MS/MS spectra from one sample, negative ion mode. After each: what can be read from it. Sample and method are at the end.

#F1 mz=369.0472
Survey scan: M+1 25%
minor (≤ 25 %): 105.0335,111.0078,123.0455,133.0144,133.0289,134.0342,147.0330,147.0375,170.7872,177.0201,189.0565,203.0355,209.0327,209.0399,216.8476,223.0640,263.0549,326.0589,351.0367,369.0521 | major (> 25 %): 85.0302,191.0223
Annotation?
Tentative formulas, best first: C14H14N2O8P- (80% of fragment height); C15H14ClN2O7- (80% of fragment height). The first would be C14H15N2O8P as [M-H]-. Assuming C14H14N2O8P-: main product ions: 351.0367 C14H12N2O7P-, 203.0355 C11H7O4-, 191.0223 C5H8N2O4P-, 133.0289 C8H5O2-, 133.0144 C4H5O5-, 123.0455 C7H7O2-, 111.0078 C5H3O3-, 105.0335 C7H5O-, 85.0302 C4H5O2-. RT = 196 s Energy setting: 10.

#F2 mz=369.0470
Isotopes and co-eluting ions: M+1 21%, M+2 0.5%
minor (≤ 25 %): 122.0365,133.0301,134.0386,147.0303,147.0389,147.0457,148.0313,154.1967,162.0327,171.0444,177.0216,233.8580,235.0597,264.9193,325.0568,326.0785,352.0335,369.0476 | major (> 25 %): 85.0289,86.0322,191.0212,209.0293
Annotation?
Tentative formulas, best first: C14H14N2O8P- (67% of fragment height). RT = 198 s Energy setting: 10.

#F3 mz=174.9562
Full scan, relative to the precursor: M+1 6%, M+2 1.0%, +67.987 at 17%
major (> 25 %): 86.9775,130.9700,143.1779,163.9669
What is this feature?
Likely inorganic or metal-containing ion. A better scan would help confirm this. RT = 184 s Energy setting: 10.

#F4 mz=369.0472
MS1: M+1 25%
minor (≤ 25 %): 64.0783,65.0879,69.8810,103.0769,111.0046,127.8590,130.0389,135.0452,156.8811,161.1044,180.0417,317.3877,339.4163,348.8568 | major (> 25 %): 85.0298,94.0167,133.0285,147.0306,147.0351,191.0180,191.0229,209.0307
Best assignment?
Unassigned. RT = 195 s Energy setting: 10.

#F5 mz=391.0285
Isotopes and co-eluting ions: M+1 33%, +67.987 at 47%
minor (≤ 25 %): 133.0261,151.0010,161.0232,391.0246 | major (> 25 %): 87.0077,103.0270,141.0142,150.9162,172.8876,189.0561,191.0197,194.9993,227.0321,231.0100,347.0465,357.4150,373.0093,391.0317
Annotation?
Not annotated. RT = 195 s Energy setting: 10.

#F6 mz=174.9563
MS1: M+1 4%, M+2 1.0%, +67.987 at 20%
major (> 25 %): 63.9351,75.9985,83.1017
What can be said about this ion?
Likely inorganic or metal-containing ion. A better scan would help confirm this. RT = 180 s Energy setting: 10.

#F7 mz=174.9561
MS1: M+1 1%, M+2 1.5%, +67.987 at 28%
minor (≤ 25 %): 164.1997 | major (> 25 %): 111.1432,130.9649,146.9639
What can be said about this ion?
Likely inorganic or metal-containing ion. A better scan would help confirm this. RT = 179 s Energy setting: 10.

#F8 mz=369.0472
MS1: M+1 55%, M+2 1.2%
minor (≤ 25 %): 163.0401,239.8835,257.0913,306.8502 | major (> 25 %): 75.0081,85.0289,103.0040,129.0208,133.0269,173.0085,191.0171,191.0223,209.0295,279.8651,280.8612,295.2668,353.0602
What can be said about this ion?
Unassigned. RT = 192 s Energy setting: 10.

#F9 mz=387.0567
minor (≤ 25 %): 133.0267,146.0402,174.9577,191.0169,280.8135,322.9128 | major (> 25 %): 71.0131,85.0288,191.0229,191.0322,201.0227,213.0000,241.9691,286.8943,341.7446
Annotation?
Unassigned. RT = 195 s Energy setting: 10.

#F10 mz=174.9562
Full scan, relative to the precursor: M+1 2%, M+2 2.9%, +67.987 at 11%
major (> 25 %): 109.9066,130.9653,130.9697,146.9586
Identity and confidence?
Likely inorganic or metal-containing ion. A better scan would help confirm this. RT = 184 s Energy setting: 10.

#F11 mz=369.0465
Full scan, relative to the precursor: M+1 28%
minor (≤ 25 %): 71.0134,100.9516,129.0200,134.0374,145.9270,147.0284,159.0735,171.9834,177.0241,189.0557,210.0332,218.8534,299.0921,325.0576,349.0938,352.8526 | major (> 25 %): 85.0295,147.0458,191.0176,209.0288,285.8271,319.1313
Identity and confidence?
Unassigned. RT = 200 s Energy setting: 10.

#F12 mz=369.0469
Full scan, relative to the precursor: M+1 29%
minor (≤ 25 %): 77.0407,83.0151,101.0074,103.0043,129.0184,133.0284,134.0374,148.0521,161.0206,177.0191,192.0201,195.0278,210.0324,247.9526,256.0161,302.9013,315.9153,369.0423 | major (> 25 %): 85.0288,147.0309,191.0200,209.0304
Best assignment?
Unknown. RT = 196 s Energy setting: 10.

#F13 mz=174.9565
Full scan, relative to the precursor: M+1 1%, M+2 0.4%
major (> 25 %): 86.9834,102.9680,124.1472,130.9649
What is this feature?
Likely inorganic or metal-containing ion. A better scan would help confirm this. RT = 181 s Energy setting: 10.

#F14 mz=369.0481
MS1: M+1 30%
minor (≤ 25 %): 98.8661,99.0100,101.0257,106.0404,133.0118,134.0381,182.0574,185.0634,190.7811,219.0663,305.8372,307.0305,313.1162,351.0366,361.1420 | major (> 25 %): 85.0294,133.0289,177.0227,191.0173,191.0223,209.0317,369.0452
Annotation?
Tentative formulas, best first: C13H13N4O7S- (78% of fragment height). RT = 200 s Energy setting: 10.

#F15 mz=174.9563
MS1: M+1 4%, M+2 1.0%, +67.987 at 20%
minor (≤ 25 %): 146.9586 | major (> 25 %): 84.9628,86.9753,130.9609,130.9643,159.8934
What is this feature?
Likely inorganic or metal-containing ion. A better scan would help confirm this. RT = 180 s Energy setting: 10.

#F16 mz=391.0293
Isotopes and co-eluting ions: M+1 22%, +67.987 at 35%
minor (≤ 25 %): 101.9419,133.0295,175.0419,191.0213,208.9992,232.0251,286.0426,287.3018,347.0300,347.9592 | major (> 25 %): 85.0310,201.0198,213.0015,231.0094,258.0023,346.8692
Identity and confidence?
No annotation. RT = 201 s Energy setting: 10.

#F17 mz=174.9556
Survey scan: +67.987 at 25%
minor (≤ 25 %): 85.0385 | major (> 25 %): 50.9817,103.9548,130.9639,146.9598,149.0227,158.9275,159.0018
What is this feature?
Tentative composition CH5O6P2-. Much of the strong signal is not assigned to this ion. RT = 182 s Energy setting: 10.

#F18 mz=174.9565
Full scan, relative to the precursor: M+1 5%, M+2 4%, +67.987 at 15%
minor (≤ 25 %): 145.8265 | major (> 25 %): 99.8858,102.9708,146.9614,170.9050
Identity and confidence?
Likely inorganic or metal-containing ion. A better scan would help confirm this. RT = 183 s Energy setting: 10.

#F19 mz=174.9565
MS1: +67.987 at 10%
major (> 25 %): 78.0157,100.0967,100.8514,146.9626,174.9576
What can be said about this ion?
Likely inorganic or metal-containing ion. A better scan would help confirm this. RT = 186 s Energy setting: 10.

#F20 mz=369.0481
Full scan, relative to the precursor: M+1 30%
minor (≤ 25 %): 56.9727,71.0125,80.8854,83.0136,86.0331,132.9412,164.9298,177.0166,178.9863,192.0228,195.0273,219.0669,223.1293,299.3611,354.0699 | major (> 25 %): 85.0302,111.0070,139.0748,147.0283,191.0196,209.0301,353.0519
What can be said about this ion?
Not annotated. RT = 199 s Energy setting: 10.

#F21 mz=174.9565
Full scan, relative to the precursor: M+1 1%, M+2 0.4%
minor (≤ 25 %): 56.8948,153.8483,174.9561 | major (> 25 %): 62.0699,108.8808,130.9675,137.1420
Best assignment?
Likely inorganic or metal-containing ion. A better scan would help confirm this. RT = 180 s Energy setting: 10.

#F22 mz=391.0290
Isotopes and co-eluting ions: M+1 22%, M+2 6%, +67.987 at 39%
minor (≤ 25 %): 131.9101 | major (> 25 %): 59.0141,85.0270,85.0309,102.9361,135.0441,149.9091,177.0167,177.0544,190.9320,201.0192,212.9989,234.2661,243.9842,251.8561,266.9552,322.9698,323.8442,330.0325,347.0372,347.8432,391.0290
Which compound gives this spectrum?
Precursor loses C5H8 to 322.9698. RT = 199 s Energy setting: 10.

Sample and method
Acquired on: Waters SYNAPT G2-S
